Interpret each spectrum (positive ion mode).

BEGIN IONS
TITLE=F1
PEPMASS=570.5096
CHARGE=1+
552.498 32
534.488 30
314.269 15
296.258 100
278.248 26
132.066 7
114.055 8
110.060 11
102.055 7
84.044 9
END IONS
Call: Tentatively the lipid Cer 34:1;O4 (C34H67NO5, [M+H]+). Confidence 0.82. RT = 9.7 min.
Peak assignments: 552.498 = C34H66NO4+; 534.488 = C34H64NO3+; 314.269 = C18H36NO3+; 296.258 = C18H34NO2+; 278.248 = C18H32NO+; 132.066 = C5H10NO3+; 114.055 = C5H8NO2+; 110.060 = C6H8NO+; 102.055 = C4H8NO2+; 84.044 = C4H6NO+

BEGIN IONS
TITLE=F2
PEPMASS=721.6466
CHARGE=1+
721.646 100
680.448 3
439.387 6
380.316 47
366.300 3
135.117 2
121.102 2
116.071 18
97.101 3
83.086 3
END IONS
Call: Low-mass fragments fit 135.117 C10H15+, 116.071 C5H10NO2+, 97.101 C7H13+, 83.086 C6H11+. Formula candidates: C44H85N2O5+ 0.20. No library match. RT = 9.6 min

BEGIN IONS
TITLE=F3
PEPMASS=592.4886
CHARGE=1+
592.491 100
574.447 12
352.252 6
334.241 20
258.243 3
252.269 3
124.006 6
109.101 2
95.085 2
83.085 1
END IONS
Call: The ion is C34H67NNaO5+. This ion alone may not settle the call. RT = 9.7 min

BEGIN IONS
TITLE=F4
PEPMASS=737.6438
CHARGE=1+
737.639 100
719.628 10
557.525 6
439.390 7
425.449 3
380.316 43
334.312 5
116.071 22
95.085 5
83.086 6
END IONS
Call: Low-mass fragments fit 116.071 C5H10NO2+, 95.085 C7H11+, 83.086 C6H11+. Formula: undetermined. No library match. RT = 9.3 min

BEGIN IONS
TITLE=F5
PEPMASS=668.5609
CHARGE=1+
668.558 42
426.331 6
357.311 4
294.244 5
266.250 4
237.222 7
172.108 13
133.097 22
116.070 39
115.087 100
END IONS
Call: Low-mass fragments fit 172.108 C7H14N3O2+, 133.097 C5H13N2O2+, 116.070 C5H10NO2+, 115.087 C5H11N2O+. Formula: undetermined. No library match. RT = 9.7 min

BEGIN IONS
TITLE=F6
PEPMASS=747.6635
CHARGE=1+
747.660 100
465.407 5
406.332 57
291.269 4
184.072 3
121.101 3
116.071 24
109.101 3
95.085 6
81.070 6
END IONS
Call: Low-mass fragments fit 116.071 C5H10NO2+, 109.101 C8H13+, 95.085 C7H11+, 81.070 C6H9+. Formula: undetermined. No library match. RT = 9.5 min

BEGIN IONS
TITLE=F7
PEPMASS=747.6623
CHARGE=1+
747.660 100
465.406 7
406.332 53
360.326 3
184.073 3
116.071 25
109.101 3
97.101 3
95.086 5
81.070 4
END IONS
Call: Low-mass fragments fit 116.071 C5H10NO2+, 109.101 C8H13+, 97.101 C7H13+, 95.086 C7H11+, 81.070 C6H9+. Formula candidates: C46H87N2O5+ 0.20. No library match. RT = 9.6 min

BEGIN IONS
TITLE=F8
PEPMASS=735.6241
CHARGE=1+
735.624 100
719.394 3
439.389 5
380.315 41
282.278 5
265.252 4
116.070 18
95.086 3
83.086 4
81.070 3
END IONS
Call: Low-mass fragments fit 116.070 C5H10NO2+, 95.086 C7H11+, 83.086 C6H11+, 81.070 C6H9+. Formula candidates: C44H83N2O6+ 0.46. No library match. RT = 9.4 min

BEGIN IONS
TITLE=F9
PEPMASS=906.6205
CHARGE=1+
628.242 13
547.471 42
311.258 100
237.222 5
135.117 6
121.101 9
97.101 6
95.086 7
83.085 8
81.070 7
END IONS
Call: Low-mass fragments fit 135.117 C10H15+, 121.101 C9H13+, 97.101 C7H13+, 95.086 C7H11+, 83.085 C6H11+, 81.070 C6H9+. Formula: undetermined. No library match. RT = 9.6 min

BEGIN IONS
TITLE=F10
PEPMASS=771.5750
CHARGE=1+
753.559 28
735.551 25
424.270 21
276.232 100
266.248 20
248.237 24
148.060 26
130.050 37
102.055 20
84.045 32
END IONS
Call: C42H79N2O10+; most likely C42H78N2O10 as [M+H]+. No structure assigned. Confidence 0.79. RT = 9.4 min.
Peak assignments: 753.559 = C42H77N2O9+; 735.551 = C42H75N2O8+; 424.270 = C23H38NO6+; 276.232 = C18H30NO+; 266.248 = C17H32NO+; 248.237 = C17H30N+; 148.060 = C5H10NO4+; 130.050 = C5H8NO3+; 102.055 = C4H8NO2+; 84.045 = C4H6NO+

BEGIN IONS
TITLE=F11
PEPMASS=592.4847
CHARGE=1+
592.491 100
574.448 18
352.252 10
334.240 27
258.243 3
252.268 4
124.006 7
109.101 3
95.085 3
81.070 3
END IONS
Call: Low-mass fragments fit 109.101 C8H13+, 95.085 C7H11+, 81.070 C6H9+. Formula: undetermined. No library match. RT = 9.7 min

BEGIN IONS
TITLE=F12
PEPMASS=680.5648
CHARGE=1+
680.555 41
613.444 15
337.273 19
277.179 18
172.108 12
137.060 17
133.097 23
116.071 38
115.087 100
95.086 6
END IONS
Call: Low-mass fragments fit 172.108 C7H14N3O2+, 133.097 C5H13N2O2+, 116.071 C5H10NO2+, 115.087 C5H11N2O+, 95.086 C7H11+. Formula: undetermined. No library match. RT = 9.6 min

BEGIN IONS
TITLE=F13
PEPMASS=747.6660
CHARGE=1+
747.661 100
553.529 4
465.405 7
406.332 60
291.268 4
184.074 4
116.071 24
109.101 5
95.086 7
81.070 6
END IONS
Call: Low-mass fragments fit 116.071 C5H10NO2+, 109.101 C8H13+, 95.086 C7H11+, 81.070 C6H9+. Formula: undetermined. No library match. RT = 9.5 min

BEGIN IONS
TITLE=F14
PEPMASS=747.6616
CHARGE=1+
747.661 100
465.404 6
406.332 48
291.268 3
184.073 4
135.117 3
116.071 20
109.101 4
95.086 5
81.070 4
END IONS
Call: Low-mass fragments fit 135.117 C10H15+, 116.071 C5H10NO2+, 109.101 C8H13+, 95.086 C7H11+, 81.070 C6H9+. Formula candidates: C46H87N2O5+ 0.46. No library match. RT = 9.3 min

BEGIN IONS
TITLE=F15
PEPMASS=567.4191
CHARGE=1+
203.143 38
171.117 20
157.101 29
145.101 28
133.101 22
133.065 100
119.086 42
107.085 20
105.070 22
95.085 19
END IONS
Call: Tentatively 4'-hydroxyechinenone, CC(C=CC=C(C)C=CC1=C(C)C(=O)CCC1(C)C)=CC=CC=C(C)C=CC=C(C)C=CC1=C(C)C(O)CCC1(C)C or a related isomer (C40H54O2, [M+H]+). Class: Prenol lipids. Confidence 0.51. RT = 9.6 min.
Peak assignments: 203.143 = C14H19O+; 171.117 = C13H15+; 157.101 = C12H13+; 145.101 = C11H13+; 133.101 = C10H13+; 133.065 = C9H9O+; 119.086 = C9H11+; 107.085 = C8H11+; 105.070 = C8H9+; 95.085 = C7H11+
Possible structures for C40H54O2 [M+H]+ (probability): 3'-Hydroxyechinenone, CC(C=CC=C(C)C=CC1=C(C)CC(O)CC1(C)C)=CC=CC=C(C)C=CC=C(C)C=CC1=C(C)C(=O)CCC1(C)C 0.17; 4'-hydroxyechinenone, CC(C=CC=C(C)C=CC1=C(C)C(=O)CCC1(C)C)=CC=CC=C(C)C=CC=C(C)C=CC1=C(C)C(O)CCC1(C)C 0.10; CC(C=CC=C(C)C=CC1=C(C)C(=O)CCC1(C)C)=CC=CC=C(C)C=CC=C(C)C=CC1=C(C)CCC(O)C1(C)C 0.04; none of these 0.69

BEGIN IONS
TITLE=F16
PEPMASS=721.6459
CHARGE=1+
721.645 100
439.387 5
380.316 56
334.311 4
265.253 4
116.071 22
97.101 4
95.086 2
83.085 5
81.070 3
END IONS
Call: Formula candidates: C44H85N2O5+ 0.56. If C44H85N2O5+: fragment formulas: 439.387 C26H51N2O3+, 380.316 C23H42NO3+, 334.311 C22H40NO+, 265.253 C18H33O+, 116.071 C5H10NO2+, 97.101 C7H13+, 95.086 C7H11+, 83.085 C6H11+, 81.070 C6H9+. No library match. RT = 9.3 min

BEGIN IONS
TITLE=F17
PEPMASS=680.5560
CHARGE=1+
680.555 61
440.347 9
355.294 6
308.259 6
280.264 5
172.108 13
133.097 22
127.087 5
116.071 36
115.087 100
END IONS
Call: Ion formula probably C39H74N3O6+. Confidence 0.58. RT = 9.5 min.
Peak assignments: 680.555 = C39H74N3O6+ precursor; 440.347 = C24H46N3O4+; 308.259 = C19H34NO2+; 280.264 = C18H34NO+; 172.108 = C7H14N3O2+; 133.097 = C5H13N2O2+; 127.087 = C6H11N2O+; 116.071 = C5H10NO2+; 115.087 = C5H11N2O+

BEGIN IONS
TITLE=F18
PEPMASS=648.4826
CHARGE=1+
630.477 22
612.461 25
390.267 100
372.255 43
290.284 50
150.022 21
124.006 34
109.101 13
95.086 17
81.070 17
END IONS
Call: C35H70NO7S+; most likely C35H69NO7S as [M+H]+. No structure assigned. Confidence 0.80. RT = 9.4 min.
Peak assignments: 630.477 = C35H68NO6S+; 390.267 = C20H40NO4S+; 372.255 = C20H38NO3S+; 290.284 = C20H36N+; 150.022 = C4H8NO3S+; 124.006 = C2H6NO3S+; 109.101 = C8H13+; 95.086 = C7H11+; 81.070 = C6H9+

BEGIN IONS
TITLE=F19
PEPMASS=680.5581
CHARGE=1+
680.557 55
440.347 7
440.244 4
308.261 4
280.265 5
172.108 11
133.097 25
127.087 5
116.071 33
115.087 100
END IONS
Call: Ion formula probably C39H74N3O6+. Confidence 0.58. RT = 9.6 min.
Peak assignments: 680.557 = C39H74N3O6+ precursor; 440.347 = C24H46N3O4+; 280.265 = C18H34NO+; 172.108 = C7H14N3O2+; 133.097 = C5H13N2O2+; 127.087 = C6H11N2O+; 116.071 = C5H10NO2+; 115.087 = C5H11N2O+

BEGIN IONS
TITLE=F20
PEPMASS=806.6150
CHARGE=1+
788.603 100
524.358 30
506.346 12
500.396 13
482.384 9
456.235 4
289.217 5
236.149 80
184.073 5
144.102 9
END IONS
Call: Mass differences fit H2O to 788.603. Low-mass fragments fit 144.102 C7H14NO2+. Formula: undetermined. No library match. RT = 9.3 min

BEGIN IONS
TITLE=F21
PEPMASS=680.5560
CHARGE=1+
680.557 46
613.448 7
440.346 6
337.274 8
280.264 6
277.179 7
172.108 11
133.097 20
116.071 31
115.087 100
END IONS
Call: Ion formula probably C39H74N3O6+. Confidence 0.58. RT = 9.6 min.
Peak assignments: 680.557 = C39H74N3O6+ precursor; 440.346 = C24H46N3O4+; 337.274 = C21H37O3+; 280.264 = C18H34NO+; 277.179 = C17H25O3+; 172.108 = C7H14N3O2+; 133.097 = C5H13N2O2+; 116.071 = C5H10NO2+; 115.087 = C5H11N2O+

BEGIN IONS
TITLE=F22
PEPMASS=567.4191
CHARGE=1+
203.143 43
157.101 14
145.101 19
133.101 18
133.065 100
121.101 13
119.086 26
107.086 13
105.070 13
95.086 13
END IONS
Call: Tentatively 4'-hydroxyechinenone, CC(C=CC=C(C)C=CC1=C(C)C(=O)CCC1(C)C)=CC=CC=C(C)C=CC=C(C)C=CC1=C(C)C(O)CCC1(C)C or a related isomer (C40H54O2, [M+H]+). Class: Prenol lipids. Confidence 0.51. RT = 9.5 min.
Peak assignments: 203.143 = C14H19O+; 157.101 = C12H13+; 145.101 = C11H13+; 133.101 = C10H13+; 133.065 = C9H9O+; 121.101 = C9H13+; 119.086 = C9H11+; 107.086 = C8H11+; 105.070 = C8H9+; 95.086 = C7H11+
Possible structures for C40H54O2 [M+H]+ (probability): 3'-Hydroxyechinenone, CC(C=CC=C(C)C=CC1=C(C)CC(O)CC1(C)C)=CC=CC=C(C)C=CC=C(C)C=CC1=C(C)C(=O)CCC1(C)C 0.17; 4'-hydroxyechinenone, CC(C=CC=C(C)C=CC1=C(C)C(=O)CCC1(C)C)=CC=CC=C(C)C=CC=C(C)C=CC1=C(C)C(O)CCC1(C)C 0.10; CC(C=CC=C(C)C=CC1=C(C)C(=O)CCC1(C)C)=CC=CC=C(C)C=CC=C(C)C=CC1=C(C)CCC(O)C1(C)C 0.04; none of these 0.69

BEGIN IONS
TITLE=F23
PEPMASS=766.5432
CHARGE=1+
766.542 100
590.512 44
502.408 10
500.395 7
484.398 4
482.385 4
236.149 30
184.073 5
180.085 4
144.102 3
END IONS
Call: Mass differences fit C6H8O6 to 590.512. Low-mass fragments fit 144.102 C7H14NO2+. Formula: undetermined. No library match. RT = 9.5 min

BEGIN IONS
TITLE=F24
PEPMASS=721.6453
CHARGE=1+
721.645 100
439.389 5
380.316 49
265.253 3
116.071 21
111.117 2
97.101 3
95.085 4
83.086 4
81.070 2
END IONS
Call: Low-mass fragments fit 116.071 C5H10NO2+, 97.101 C7H13+, 95.085 C7H11+, 83.086 C6H11+, 81.070 C6H9+. Formula candidates: C44H85N2O5+ 0.48. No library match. RT = 9.4 min

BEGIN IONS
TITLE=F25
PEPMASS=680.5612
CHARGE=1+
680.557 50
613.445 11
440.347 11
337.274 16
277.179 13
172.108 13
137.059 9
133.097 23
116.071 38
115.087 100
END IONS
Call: Low-mass fragments fit 133.097 C5H13N2O2+, 116.071 C5H10NO2+, 115.087 C5H11N2O+. Formula: undetermined. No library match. RT = 9.6 min

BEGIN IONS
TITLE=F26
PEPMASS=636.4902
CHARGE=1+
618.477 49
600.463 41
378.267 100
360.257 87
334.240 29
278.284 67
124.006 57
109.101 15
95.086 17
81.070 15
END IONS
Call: Low-mass fragments fit 109.101 C8H13+, 95.086 C7H11+, 81.070 C6H9+. Formula: undetermined. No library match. RT = 9.7 min

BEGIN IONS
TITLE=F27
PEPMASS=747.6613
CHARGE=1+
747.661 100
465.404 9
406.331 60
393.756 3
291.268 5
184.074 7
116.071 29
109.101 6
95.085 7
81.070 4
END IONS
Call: Formula candidates: C46H87N2O5+ 0.77. If C46H87N2O5+: peaks explained: 465.404 C28H53N2O3+, 406.331 C25H44NO3+, 291.268 C20H35O+, 116.071 C5H10NO2+, 109.101 C8H13+, 95.085 C7H11+, 81.070 C6H9+. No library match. RT = 9.7 min

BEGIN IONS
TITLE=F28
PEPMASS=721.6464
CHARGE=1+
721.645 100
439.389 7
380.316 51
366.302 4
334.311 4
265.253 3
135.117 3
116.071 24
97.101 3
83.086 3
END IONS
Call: Low-mass fragments fit 135.117 C10H15+, 116.071 C5H10NO2+, 97.101 C7H13+, 83.086 C6H11+. Formula candidates: C44H85N2O5+ 0.26. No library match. RT = 9.8 min

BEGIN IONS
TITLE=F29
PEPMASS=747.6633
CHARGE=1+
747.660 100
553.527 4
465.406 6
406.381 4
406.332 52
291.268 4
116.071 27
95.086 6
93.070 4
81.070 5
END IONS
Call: Low-mass fragments fit 116.071 C5H10NO2+, 95.086 C7H11+, 93.070 C7H9+, 81.070 C6H9+. Formula: undetermined. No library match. RT = 9.5 min

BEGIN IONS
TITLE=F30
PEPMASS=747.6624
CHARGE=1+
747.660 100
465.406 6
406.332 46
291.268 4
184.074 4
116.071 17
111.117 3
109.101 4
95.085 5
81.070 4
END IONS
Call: Low-mass fragments fit 116.071 C5H10NO2+, 111.117 C8H15+, 109.101 C8H13+, 95.085 C7H11+, 81.070 C6H9+. Formula candidates: C46H87N2O5+ 0.21. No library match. RT = 9.4 min

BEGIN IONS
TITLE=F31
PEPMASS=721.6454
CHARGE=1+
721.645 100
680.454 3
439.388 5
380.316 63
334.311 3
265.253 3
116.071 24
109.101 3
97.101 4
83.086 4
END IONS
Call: Formula candidates: C44H85N2O5+ 0.57. If C44H85N2O5+: peaks explained: 439.388 C26H51N2O3+, 380.316 C23H42NO3+, 334.311 C22H40NO+, 265.253 C18H33O+, 116.071 C5H10NO2+, 109.101 C8H13+, 97.101 C7H13+, 83.086 C6H11+. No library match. RT = 9.5 min

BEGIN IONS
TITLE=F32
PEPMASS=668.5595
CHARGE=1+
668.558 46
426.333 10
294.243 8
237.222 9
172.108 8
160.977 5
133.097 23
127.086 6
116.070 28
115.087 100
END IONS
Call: Low-mass fragments fit 172.108 C7H14N3O2+, 133.097 C5H13N2O2+, 116.070 C5H10NO2+, 115.087 C5H11N2O+. Formula: undetermined. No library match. RT = 9.8 min

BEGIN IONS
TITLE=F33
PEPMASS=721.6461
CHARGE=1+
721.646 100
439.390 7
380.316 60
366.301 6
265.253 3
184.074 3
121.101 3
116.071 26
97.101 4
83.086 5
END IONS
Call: Formula candidates: C44H85N2O5+ 0.50. If C44H85N2O5+: assigned ions: 439.390 C26H51N2O3+, 380.316 C23H42NO3+, 366.301 C22H40NO3+, 265.253 C18H33O+, 121.101 C9H13+, 116.071 C5H10NO2+, 97.101 C7H13+, 83.086 C6H11+. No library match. RT = 9.7 min

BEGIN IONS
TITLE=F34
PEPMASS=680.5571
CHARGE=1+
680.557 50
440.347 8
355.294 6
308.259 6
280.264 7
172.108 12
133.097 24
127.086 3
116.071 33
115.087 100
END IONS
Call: Ion formula probably C39H74N3O6+. Confidence 0.58. RT = 9.4 min.
Peak assignments: 680.557 = C39H74N3O6+ precursor; 440.347 = C24H46N3O4+; 308.259 = C19H34NO2+; 280.264 = C18H34NO+; 172.108 = C7H14N3O2+; 133.097 = C5H13N2O2+; 116.071 = C5H10NO2+; 115.087 = C5H11N2O+

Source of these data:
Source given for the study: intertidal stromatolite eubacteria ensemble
Instrument: Q Exactive
Preparation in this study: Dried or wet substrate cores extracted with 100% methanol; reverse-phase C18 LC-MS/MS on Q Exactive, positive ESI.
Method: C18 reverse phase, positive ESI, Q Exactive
Core depth: top
Setting: Lower of pool
Extract: methanol (100%)
Time: day 2
Material: stromatolite substrate core
Study: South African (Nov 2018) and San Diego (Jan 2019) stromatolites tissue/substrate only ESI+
